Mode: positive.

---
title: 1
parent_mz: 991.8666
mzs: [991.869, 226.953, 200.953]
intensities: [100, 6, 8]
Likely siloxane background ion. A better scan would help confirm this. RT = 14.4 min

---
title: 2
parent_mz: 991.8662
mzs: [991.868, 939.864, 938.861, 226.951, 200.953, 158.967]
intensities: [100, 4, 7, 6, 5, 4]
Likely siloxane background ion. A better scan would help confirm this. RT = 14.7 min

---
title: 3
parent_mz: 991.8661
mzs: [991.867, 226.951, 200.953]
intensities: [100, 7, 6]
Likely siloxane background ion. A better scan would help confirm this. RT = 14.8 min

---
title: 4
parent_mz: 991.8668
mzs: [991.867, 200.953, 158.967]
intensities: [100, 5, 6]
Likely siloxane background ion. A better scan would help confirm this. RT = 15.4 min

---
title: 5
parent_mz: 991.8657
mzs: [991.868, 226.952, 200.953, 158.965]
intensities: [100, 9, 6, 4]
Likely siloxane background ion. A better scan would help confirm this. RT = 15.5 min

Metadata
Organism: Streptomyces
Instrument: Bruker maXis ESI Quadrupole TOF
Study design: Extracts of many Streptomyces strains, mostly insect-associated, were profiled by untargeted LC-MS metabolomics to compare chemical diversity. Each run is a different strain grown on agar, so the design is a strain survey without defined replicate groups.
Extract: methanol, solid phase extraction
Material: agar culture extract
Medium: YPM agar
Repository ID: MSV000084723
